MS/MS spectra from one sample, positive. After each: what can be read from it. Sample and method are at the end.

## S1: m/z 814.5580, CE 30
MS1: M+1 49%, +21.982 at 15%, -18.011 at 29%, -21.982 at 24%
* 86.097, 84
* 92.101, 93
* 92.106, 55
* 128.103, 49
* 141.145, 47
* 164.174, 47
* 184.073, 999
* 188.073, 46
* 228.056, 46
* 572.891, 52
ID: Ion C44H81NO10P+, likely [M+H-H2O]+ of C44H82NO11P; structure open. Class: Glycerophospholipids. Elutes at 146 s.
Peak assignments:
  184.073: C5H15NO4P+
  86.097: C5H12N+
Structure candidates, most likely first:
  p-isopgf2-pc, CCCCCCCCCCCCCCCC(=O)OCC(COP(=O)([O-])OCC[N+](C)(C)C)OC(=O)CCCC=CCC1C(O)CC(O)C1C=CC(O)CCCCC as [M+H-H2O]+: 11%
  CCC=CCC(O)C=CC1C2CC(OO2)C1CC=CCCCC(=O)OC(COCCCCCCCCCCCCCCCC)COP(=O)([O-])OCC[N+](C)(C)C as [M+H]+: 4%
  CCCCCCCCCCCCCCC=COCC(COP(=O)([O-])OCC[N+](C)(C)C)OC(=O)CCCC=CCC1C(O)CC(=O)C1C=CC(O)CCCCC as [M+H]+: 4%
  other: 81%

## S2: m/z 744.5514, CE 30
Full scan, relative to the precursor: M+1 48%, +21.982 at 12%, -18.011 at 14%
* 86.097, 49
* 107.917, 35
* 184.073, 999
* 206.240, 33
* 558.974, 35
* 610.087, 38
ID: Ion formula probably C41H79NO8P+. Elutes at 146 s.
Peak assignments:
  184.073: C5H15NO4P+
  86.097: C5H12N+

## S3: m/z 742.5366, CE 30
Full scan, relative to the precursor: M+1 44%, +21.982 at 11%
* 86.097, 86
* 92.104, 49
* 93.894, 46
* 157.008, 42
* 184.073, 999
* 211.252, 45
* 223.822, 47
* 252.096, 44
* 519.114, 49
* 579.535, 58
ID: Ion formula probably C41H77NO8P+. Class: Glycerophospholipids. Elutes at 147 s.
Peak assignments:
  579.535: C37H71O4+ (C4H6NO4P lost)
  184.073: C5H15NO4P+
  86.097: C5H12N+

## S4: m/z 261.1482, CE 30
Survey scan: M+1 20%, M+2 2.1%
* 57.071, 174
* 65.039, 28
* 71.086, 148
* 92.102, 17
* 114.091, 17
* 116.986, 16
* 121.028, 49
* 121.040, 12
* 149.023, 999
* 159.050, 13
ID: Tentatively MEHP, CCCCC(CC)COC(=O)c1ccccc1C(=O)O (C16H22O4, [M+H-H2O]+). Class: Benzene and substituted derivatives. Elutes at 147 s.
Peak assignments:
  149.023: C8H5O3+ (C8H16 lost)
  121.028: C7H5O2+ (C9H16O lost)
  71.086: C5H11+ (C11H10O3 lost)
  57.071: C4H9+
Structure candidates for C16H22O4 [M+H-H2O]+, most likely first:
  MEHP, CCCCC(CC)COC(=O)c1ccccc1C(=O)O: 65%
  Octyl hydrogen phthalate, CCCCCCCCOC(=O)c1ccccc1C(=O)O: 9%
  other: 26%

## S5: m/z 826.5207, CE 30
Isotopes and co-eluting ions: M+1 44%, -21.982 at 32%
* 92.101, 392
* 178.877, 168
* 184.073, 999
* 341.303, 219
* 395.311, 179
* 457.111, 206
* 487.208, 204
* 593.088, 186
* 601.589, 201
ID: Ion formula probably C42H78NNaO11P+. Another ion of the same compound would help confirm this. Elutes at 148 s.
Peak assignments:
  487.208: C21H37NaO9P+

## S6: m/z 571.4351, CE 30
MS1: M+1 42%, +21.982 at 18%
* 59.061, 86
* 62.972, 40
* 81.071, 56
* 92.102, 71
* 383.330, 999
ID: Not annotated. Elutes at 148 s.

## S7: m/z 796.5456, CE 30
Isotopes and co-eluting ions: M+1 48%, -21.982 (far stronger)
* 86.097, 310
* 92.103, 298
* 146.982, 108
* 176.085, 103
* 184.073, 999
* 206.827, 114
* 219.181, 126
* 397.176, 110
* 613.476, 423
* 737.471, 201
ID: Ion formula probably C42H80NNaO9P+. Class: Glycerophospholipids. Another ion of the same compound would help confirm this. Elutes at 149 s.
Peak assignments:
  397.176: C18H31NaO6P+
  146.982: C2H5NaO4P+
  86.097: C5H12N+

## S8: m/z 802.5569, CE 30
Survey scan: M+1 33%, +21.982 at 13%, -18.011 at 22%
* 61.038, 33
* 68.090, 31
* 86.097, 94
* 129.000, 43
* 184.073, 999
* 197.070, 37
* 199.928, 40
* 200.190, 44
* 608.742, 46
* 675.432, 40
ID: Ion formula probably C43H81NO10P+. A better scan would help confirm this. Elutes at 149 s.
Peak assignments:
  184.073: C5H15NO4P+
  86.097: C5H12N+

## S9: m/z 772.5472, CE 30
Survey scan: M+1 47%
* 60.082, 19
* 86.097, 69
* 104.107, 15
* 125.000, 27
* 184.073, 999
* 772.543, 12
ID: Probably PC 34:3;O, C42H78NO9P, as [M+H]+. Elutes at 150 s.
Peak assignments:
  772.543: C42H79NO9P+ (precursor)
  184.073: C5H15NO4P+
  86.097: C5H12N+

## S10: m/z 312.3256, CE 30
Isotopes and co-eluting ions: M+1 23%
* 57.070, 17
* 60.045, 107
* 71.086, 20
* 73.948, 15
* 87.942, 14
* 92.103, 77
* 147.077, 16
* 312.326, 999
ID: Ion formula probably C20H42NO+. Elutes at 150 s.
Peak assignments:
  312.326: C20H42NO+ (precursor)
  71.086: C5H11+
  60.045: C2H6NO+
  57.070: C4H9+
Structure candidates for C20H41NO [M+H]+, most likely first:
  N-octadecylacetamide, CCCCCCCCCCCCCCCCCCNC(C)=O: 14%
  N-octadecan-2-ylacetamide, CCCCCCCCCCCCCCCCC(C)NC(C)=O: 6%
  other: 80%

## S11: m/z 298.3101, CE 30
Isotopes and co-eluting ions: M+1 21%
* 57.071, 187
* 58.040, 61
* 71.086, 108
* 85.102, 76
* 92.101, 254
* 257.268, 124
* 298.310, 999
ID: The ion is C19H40NO+. Elutes at 150 s.

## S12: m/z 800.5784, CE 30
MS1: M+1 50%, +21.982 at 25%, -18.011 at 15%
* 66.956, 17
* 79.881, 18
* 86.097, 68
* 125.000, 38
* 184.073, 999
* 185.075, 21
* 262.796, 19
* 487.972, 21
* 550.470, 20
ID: Ion formula probably C44H83NO9P+. Elutes at 150 s.
Peak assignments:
  184.073: C5H15NO4P+
  86.097: C5H12N+

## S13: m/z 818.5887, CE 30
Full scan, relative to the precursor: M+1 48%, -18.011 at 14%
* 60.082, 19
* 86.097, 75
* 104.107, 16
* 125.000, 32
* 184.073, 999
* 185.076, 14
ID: Tentatively the lipid PC 36:2;O2 (C44H84NO10P, [M+H]+). Elutes at 151 s.
Peak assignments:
  184.073: C5H15NO4P+
  86.097: C5H12N+

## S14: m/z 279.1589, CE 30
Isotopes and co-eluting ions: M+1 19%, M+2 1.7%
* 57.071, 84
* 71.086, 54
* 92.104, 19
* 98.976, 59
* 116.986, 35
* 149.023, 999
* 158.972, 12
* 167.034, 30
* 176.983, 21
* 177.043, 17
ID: Tentatively MEHP, CCCCC(CC)COC(=O)c1ccccc1C(=O)O (C16H22O4, [M+H]+). Class: Benzene and substituted derivatives. Elutes at 151 s.
Peak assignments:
  149.023: C8H5O3+ (C8H18O lost)
  71.086: C5H11+
  57.071: C4H9+
Structure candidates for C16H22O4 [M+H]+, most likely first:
  MEHP, CCCCC(CC)COC(=O)c1ccccc1C(=O)O: 55%
  Dibutyl phthalate, CCCCOC(=O)c1ccccc1C(=O)OCCCC: 8%
  Octyl hydrogen phthalate, CCCCCCCCOC(=O)c1ccccc1C(=O)O: 6%
  Diisobutyl phthalate, CC(C)COC(=O)c1ccccc1C(=O)OCC(C)C: 4%
  other: 27%

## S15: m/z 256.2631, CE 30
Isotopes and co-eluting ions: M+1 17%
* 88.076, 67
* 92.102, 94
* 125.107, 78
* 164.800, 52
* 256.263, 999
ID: Ion formula probably C16H34NO+. Elutes at 151 s.

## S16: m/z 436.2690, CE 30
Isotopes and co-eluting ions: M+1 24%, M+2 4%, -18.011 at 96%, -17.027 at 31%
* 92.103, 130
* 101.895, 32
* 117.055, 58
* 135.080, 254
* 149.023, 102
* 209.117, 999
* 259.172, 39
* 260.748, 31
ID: [M+NH4]+ of C24H34O6, probably CC(C)OCC(O)COc1ccc(C(C)(C)c2ccc(OCC(O)CO)cc2)cc1. Elutes at 151 s.
Peak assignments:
  209.117: C12H17O3+
  149.023: C8H5O3+
  135.080: C9H11O+
  117.055: C5H9O3+
Structure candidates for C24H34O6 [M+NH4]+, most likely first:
  CC(C)OCC(O)COc1ccc(C(C)(C)c2ccc(OCC(O)CO)cc2)cc1: 77%
  other: 23%

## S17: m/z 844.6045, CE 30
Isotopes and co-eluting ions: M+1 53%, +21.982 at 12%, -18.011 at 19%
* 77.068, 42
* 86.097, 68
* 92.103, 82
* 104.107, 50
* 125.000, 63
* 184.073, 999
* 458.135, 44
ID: Tentatively the lipid PC 38:3;O2 (C46H86NO10P, [M+H]+). A better scan would help confirm this. Elutes at 151 s.
Peak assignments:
  184.073: C5H15NO4P+
  125.000: C2H6O4P+
  104.107: C5H14NO+
  86.097: C5H12N+

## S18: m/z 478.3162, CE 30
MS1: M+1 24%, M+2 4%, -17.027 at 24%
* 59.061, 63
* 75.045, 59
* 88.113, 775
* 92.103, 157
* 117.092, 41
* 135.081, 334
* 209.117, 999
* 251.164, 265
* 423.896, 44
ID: Ion formula probably C27H44NO6+. Elutes at 152 s.
Peak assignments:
  251.164: C15H23O3+
  209.117: C12H17O3+
  135.081: C9H11O+
  117.092: C6H13O2+
  75.045: C3H7O2+

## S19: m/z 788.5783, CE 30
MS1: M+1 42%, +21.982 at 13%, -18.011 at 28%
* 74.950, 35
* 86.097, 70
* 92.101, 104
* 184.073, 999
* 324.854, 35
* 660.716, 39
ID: Ion C43H83NO9P+, likely [M+H]+ of C43H82NO9P; structure open. A better scan would help confirm this. Elutes at 152 s.
Peak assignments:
  184.073: C5H15NO4P+
  86.097: C5H12N+

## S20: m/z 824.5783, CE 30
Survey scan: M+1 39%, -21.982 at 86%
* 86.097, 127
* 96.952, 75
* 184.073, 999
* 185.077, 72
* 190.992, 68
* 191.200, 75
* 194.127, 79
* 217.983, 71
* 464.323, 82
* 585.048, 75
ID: Tentatively the lipid PC 38:5;O (C46H82NO9P, [M+H]+). Elutes at 153 s.
Peak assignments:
  184.073: C5H15NO4P+
  86.097: C5H12N+

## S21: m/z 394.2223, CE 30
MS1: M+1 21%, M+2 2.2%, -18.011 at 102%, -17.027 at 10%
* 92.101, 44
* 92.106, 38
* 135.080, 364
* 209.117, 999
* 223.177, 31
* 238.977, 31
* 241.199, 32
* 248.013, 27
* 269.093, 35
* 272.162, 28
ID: C21H28O6, seen as [M+NH4]+; assigned to Bisphenol A bis(2,3-dihydroxypropyl) ether, CC(C)(c1ccc(OCC(O)CO)cc1)c1ccc(OCC(O)CO)cc1. Elutes at 154 s.

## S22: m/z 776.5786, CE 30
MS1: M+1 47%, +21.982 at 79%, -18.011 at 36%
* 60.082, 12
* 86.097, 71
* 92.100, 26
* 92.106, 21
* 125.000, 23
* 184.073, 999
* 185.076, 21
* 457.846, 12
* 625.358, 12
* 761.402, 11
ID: Probably PC 34:1;O, C42H82NO9P, as [M+H]+. Elutes at 155 s.
Peak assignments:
  184.073: C5H15NO4P+
  86.097: C5H12N+

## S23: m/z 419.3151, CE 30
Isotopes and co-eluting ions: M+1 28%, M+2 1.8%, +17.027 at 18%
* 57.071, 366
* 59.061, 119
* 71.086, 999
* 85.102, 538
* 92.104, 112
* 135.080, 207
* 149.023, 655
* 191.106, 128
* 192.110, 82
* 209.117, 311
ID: Ion C26H43O4+, likely [M+H]+ of C26H42O4; structure open. Class: Benzene and substituted derivatives. Elutes at 155 s.
Peak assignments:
  209.117: C12H17O3+
  149.023: C8H5O3+
  135.080: C9H11O+
  85.102: C6H13+
  71.086: C5H11+
  57.071: C4H9+
Structure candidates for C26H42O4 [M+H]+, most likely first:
  Diisononyl phthalate, CC(C)CCCCCCOC(=O)c1ccccc1C(=O)OCCCCCCC(C)C: 30%
  Bis(3,5,5-trimethylhexyl) phthalate, CC(CCOC(=O)c1ccccc1C(=O)OCCC(C)CC(C)(C)C)CC(C)(C)C: 8%
  Maxacalcitol, C=C1C(=CC=C2CCCC3(C)C2CCC3C(C)OCCC(C)(C)O)CC(O)CC1O: 6%
  bis(2,4-dimethylheptyl) benzene-1,2-dicarboxylate, CCCC(C)CC(C)COC(=O)c1ccccc1C(=O)OCC(C)CC(C)CCC: 4%
  CC(C)CCCCCCCOC(=O)c1ccccc1C(=O)OCCCCCC(C)C: 3%
  other: 49%

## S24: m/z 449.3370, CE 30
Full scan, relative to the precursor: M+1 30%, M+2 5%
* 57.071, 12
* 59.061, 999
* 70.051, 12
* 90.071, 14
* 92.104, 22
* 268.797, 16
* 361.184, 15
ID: Ion formula probably C26H45N2O4+. A better scan would help confirm this. Elutes at 156 s.
Peak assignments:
  59.061: C2H7N2+

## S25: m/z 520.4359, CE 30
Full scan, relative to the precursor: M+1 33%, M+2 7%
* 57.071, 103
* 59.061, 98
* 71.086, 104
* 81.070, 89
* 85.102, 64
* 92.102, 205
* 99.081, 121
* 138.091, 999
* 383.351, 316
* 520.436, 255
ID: No confident match or formula. Elutes at 158 s.

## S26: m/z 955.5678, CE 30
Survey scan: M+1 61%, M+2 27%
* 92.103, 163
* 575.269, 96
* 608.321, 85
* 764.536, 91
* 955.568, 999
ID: Ion formula probably C56H84KO10+. Another ion of the same compound would help confirm this. Elutes at 159 s.

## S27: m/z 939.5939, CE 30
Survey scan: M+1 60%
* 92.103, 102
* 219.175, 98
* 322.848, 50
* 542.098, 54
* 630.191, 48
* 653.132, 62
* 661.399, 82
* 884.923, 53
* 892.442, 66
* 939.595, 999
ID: Ion formula probably C56H84NaO10+. Another ion of the same compound would help confirm this. Elutes at 159 s.

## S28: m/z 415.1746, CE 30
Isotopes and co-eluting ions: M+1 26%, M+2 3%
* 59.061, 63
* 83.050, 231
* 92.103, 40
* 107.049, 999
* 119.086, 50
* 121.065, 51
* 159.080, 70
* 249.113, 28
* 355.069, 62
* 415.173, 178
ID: No confident match or formula. Elutes at 159 s.

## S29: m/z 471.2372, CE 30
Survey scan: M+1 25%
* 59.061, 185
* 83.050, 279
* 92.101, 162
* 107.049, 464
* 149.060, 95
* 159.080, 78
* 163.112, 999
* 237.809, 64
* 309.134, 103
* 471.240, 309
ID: Ion C27H35O7+, likely [M+H]+ of C27H34O7; structure open. Elutes at 159 s.
Peak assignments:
  471.240: C27H35O7+ (precursor)
  309.134: C16H21O6+ (C11H14O lost)
  163.112: C11H15O+
  149.060: C9H9O2+
  107.049: C7H7O+
  83.050: C5H7O+
Structure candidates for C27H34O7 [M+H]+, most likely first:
  CC(C)(C)c1cc(CCC(=O)OCC2(COC(=O)CCc3ccc(O)cc3)COC2)ccc1O (in silico): 17%
  other: 83%

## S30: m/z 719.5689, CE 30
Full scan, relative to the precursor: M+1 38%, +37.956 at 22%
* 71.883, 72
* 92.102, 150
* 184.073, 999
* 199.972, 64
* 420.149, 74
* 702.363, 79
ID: Ion formula probably C39H80N2O7P+. Elutes at 159 s.
Peak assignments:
  184.073: C5H15NO4P+

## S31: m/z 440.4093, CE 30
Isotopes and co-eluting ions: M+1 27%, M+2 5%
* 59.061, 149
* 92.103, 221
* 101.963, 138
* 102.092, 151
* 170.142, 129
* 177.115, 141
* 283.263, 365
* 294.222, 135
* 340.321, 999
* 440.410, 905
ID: Ion formula probably C27H54NO3+. A better scan would help confirm this. Elutes at 162 s.

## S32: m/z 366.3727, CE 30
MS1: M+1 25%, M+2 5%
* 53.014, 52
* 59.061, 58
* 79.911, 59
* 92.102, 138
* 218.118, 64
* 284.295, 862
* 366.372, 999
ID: Ion formula probably C24H48NO+. Elutes at 162 s.
Peak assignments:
  366.372: C24H48NO+ (precursor)
  284.295: C18H38NO+ (C6H10 lost)
Structure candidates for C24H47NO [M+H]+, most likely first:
  N-cyclohexyloctadecanamide, CCCCCCCCCCCCCCCCCC(=O)NC1CCCCC1: 15%
  other: 85%

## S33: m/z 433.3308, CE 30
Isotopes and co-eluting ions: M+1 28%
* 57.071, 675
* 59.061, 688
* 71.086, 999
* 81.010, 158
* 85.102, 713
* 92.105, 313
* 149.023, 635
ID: Ion C27H45O4+, likely [M+H]+ of C27H44O4; structure open. Class: Benzene and substituted derivatives. Elutes at 162 s.
Peak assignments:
  149.023: C8H5O3+
  85.102: C6H13+
  71.086: C5H11+
  57.071: C4H9+
Structure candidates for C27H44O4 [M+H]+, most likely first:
  CC(C)CCCCCCCOC(=O)c1ccccc1C(=O)OCCCCCCC(C)C: 14%
  2-O-decyl 1-O-nonyl benzene-1,2-dicarboxylate, CCCCCCCCCCOC(=O)c1ccccc1C(=O)OCCCCCCCCC: 9%
  other: 77%

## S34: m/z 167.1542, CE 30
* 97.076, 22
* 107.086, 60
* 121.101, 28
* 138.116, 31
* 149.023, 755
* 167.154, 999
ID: Ion formula probably C10H19N2+. The call may need more than this one scan. The spectrum may be mixed. Elutes at 166 s.

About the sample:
Sample origin: Homo sapiens
MS platform: Thermo Q Exactive Orbitrap
Method: lipidomics, positive mode
Extract: MeOH:MeCN:H2O (5:3:2)
Material: cultured CD34+-derived reticulocytes
Study: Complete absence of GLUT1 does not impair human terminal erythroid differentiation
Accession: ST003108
